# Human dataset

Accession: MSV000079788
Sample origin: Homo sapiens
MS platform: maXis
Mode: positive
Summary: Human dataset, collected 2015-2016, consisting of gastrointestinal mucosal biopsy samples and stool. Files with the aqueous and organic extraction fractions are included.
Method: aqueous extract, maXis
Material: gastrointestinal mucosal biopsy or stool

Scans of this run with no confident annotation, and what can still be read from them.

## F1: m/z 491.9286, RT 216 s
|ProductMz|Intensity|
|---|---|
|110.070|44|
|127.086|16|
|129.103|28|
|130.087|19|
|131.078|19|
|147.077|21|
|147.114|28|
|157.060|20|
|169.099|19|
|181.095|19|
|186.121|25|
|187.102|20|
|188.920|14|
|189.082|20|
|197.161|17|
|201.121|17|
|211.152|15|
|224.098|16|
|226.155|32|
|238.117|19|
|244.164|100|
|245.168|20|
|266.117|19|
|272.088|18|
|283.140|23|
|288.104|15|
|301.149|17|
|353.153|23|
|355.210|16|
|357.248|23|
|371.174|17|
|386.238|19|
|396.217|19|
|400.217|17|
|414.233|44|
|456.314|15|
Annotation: By mass alone: 130.087 C6H12NO2+, 129.103 C6H13N2O+. No confident formula. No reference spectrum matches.

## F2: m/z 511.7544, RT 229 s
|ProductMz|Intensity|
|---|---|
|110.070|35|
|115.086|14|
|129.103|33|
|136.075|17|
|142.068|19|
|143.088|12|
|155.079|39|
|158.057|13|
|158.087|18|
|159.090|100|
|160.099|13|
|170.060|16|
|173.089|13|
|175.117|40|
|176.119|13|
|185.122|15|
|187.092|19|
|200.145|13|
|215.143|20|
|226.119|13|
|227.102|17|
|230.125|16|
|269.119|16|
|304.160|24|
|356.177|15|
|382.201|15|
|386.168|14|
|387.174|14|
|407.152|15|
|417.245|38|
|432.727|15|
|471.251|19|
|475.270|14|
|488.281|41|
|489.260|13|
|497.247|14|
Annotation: By mass alone: 129.103 C6H13N2O+, 115.086 C5H11N2O+. No confident formula. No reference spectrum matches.

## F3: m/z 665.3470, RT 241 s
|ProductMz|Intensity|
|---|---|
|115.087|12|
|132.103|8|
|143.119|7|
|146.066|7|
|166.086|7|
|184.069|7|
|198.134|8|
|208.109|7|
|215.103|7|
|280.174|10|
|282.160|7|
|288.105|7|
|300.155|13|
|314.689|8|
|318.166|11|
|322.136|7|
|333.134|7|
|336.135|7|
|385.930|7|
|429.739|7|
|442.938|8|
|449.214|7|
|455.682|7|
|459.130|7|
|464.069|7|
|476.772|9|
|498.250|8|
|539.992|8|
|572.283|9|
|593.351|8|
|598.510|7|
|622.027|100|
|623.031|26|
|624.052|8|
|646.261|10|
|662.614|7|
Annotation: Composition C31H49N6O10+; not identified further. A better scan would help confirm this. Much of the strong signal is not assigned to this ion.

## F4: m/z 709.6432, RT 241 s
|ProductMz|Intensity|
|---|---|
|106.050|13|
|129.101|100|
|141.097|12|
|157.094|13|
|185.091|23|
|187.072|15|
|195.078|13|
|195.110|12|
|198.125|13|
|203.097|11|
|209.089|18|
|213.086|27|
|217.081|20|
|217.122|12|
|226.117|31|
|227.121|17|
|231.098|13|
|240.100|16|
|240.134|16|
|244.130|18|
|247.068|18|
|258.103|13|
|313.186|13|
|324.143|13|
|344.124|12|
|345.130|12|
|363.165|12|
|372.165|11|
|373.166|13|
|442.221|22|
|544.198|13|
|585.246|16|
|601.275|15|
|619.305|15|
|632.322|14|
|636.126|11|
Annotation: By mass alone: 106.050 C3H8NO3+. No confident formula. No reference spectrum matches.

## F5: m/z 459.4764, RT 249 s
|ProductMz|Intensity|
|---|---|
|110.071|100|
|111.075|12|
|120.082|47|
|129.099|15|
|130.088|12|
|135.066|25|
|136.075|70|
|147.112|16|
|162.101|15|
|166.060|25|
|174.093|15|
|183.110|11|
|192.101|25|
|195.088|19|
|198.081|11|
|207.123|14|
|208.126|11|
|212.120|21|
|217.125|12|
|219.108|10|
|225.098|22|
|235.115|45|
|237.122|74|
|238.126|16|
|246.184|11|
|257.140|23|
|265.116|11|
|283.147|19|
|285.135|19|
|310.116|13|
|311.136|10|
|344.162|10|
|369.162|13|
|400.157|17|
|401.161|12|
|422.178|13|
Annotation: By mass alone: 147.112 C6H15N2O2+, 120.082 C8H10N+. Commonly read as 120.082 (phenylalanine immonium), though other structures fit. No confident formula. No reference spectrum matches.

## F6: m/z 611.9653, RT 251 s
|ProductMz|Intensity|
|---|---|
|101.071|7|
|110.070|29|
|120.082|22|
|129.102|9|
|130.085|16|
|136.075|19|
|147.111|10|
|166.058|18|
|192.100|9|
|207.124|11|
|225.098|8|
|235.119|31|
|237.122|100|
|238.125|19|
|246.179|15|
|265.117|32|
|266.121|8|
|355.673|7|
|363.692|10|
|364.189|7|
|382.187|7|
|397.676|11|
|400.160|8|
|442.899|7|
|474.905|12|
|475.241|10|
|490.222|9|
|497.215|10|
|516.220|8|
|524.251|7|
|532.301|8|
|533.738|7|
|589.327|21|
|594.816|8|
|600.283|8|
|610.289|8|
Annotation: By mass alone: 120.082 C8H10N+, 101.071 C4H9N2O+. Commonly read as 120.082 (phenylalanine immonium), though other structures fit. No confident formula. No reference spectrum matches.

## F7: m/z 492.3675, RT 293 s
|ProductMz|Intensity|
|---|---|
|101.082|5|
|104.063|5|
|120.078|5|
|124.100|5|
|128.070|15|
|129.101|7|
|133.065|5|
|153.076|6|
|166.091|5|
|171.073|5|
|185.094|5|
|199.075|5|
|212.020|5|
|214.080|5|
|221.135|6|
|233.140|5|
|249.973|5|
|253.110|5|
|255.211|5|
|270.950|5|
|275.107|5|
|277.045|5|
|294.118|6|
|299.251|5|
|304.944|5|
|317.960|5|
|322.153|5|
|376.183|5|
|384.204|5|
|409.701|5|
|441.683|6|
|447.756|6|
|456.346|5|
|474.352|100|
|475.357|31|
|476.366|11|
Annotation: Tentative composition C29H50NO5+.

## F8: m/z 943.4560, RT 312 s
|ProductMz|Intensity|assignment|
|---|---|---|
|120.080|10|C8H10N+|
|199.108|21||
|251.119|37||
|279.115|30||
|280.116|9||
|282.147|10||
|300.155|11||
|318.165|100||
|319.169|17||
|330.183|22||
|331.177|7||
|348.136|17||
|348.193|9||
|366.148|8||
|381.159|14||
|392.201|19||
|393.201|11||
|461.218|37||
|462.224|9||
|465.231|32||
|466.234|11||
|479.226|18||
|480.234|7||
|494.244|10||
|495.204|17||
|514.211|6||
|552.271|9||
|580.293|12||
|581.296|11||
|598.309|20||
|599.307|7||
|608.289|31||
|609.292|12||
|626.296|23||
|627.305|10||
|943.459|33|precursor|
Annotation: Tentative composition C45H67N8O12S+.

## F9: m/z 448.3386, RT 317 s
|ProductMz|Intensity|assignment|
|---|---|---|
|110.078|6||
|111.062|6||
|117.070|6|C9H9+|
|136.076|6|C8H10NO+|
|141.113|5||
|145.101|5|C11H13+|
|158.120|6||
|161.090|6||
|161.132|5|C12H17+|
|183.116|5|C14H15+|
|198.142|6||
|199.146|6|C15H19+|
|210.976|5||
|217.160|5||
|219.165|6||
|268.098|5||
|288.926|5||
|288.957|7||
|297.875|6||
|310.962|6||
|317.875|6||
|323.177|6||
|340.156|6||
|340.913|7||
|341.241|7||
|346.780|5||
|357.220|5||
|382.303|6||
|404.213|6||
|428.311|11||
|429.312|14||
|429.385|5||
|430.329|100|C27H44NO3+|
|431.332|27||
|431.751|6||
|432.343|12||
Annotation: Composition C27H46NO4+; not identified further. A better scan would help confirm this.

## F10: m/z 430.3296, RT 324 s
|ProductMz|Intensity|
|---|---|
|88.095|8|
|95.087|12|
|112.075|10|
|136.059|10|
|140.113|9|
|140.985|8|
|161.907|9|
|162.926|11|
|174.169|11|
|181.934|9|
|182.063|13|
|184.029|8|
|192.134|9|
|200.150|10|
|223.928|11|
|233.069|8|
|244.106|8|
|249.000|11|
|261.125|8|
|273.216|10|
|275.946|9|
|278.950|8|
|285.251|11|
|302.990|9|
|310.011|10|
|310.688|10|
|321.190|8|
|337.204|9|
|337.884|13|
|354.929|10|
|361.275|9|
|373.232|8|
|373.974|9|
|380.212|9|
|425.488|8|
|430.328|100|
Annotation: Tentative composition C27H44NO3+. A better scan would help confirm this.

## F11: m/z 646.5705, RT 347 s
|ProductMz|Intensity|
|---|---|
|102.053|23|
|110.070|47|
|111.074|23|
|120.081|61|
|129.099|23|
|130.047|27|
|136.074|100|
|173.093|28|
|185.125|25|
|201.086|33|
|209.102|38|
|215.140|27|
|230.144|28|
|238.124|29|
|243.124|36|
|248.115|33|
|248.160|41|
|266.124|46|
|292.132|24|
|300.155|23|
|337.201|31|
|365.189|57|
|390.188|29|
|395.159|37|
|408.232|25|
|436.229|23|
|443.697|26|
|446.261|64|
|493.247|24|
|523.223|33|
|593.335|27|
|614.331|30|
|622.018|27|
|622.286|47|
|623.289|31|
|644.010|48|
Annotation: By mass alone: 120.081 C8H10N+, 102.053 C4H8NO2+. Commonly read as 120.081 (phenylalanine immonium), though other structures fit. No confident formula. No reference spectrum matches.

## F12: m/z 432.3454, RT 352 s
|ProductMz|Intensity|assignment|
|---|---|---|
|81.943|3||
|98.095|3||
|112.075|18|C6H10NO+|
|116.990|4||
|124.112|6|C8H14N+|
|131.052|3||
|147.112|3||
|151.009|3||
|151.107|3||
|151.938|3||
|161.132|5|C12H17+|
|163.153|4||
|185.128|3||
|204.180|3||
|215.179|3||
|245.289|3||
|255.210|6|C19H27+|
|260.813|3||
|267.883|3||
|273.220|13|C19H29O+|
|281.983|3||
|283.077|3||
|285.261|3||
|291.795|3||
|310.144|3||
|316.960|3||
|372.947|3||
|397.317|3||
|398.315|4||
|413.185|3||
|414.335|100|C27H44NO2+|
|414.445|4||
|415.339|40||
|416.339|6||
|430.776|3||
|432.345|4|precursor|
Annotation: Tentatively CC1CNC2C(C)C3C(CC4C5CCC6CC(O)CCC6(C)C5CCC43C)OC2(O)C1 or a related isomer (C27H45NO3, [M+H]+).
Candidates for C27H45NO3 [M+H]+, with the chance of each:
- CC1CNC2C(C)C3C(CC4C5CCC6CC(O)CCC6(C)C5CCC43C)OC2(O)C1 (0.32)
- CC1CNC2(CC1O)OC1CC3C4CCC5CC(O)CCC5(C)C4CCC3(C)C1C2C (0.06)
- Peimine, CC1CCC2N(C1)CC1C3CC4C(CC(O)C5CC(O)CCC54C)C3CCC1C2(C)O (0.03)
- other (0.59)

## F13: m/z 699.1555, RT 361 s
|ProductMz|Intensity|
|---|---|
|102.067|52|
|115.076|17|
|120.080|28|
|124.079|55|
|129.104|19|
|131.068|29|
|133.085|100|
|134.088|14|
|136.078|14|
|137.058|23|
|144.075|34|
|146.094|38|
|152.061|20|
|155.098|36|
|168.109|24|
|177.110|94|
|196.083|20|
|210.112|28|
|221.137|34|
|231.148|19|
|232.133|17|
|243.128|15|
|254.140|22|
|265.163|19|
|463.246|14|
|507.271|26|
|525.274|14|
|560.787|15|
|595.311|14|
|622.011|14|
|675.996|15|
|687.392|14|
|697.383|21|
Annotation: By mass alone: 144.075 C5H10N3O2+, 120.080 C8H10N+, 115.076 C6H11O2+. Commonly read as 120.080 (phenylalanine immonium), though other structures fit. No confident formula. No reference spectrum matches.

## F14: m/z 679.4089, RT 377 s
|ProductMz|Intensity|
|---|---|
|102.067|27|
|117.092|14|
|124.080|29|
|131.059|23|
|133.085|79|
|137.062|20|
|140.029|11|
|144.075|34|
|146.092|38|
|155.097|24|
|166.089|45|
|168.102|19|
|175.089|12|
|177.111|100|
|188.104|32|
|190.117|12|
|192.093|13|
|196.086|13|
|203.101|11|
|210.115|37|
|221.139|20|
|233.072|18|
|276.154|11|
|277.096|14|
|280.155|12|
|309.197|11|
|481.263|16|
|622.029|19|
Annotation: Tentative composition C30H63O16+. A better scan would help confirm this.

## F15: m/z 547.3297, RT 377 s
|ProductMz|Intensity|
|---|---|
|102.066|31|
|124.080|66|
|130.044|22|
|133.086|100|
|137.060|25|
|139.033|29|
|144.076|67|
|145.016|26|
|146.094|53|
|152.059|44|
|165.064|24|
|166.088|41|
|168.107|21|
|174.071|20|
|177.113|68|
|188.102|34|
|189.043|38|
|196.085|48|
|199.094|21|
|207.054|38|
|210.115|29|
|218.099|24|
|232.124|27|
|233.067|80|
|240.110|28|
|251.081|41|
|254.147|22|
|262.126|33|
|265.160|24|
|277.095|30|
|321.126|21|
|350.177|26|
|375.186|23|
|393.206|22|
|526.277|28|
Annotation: Tentative composition C24H51O13+. A better scan would help confirm this. Much of the strong signal is not assigned to this ion.
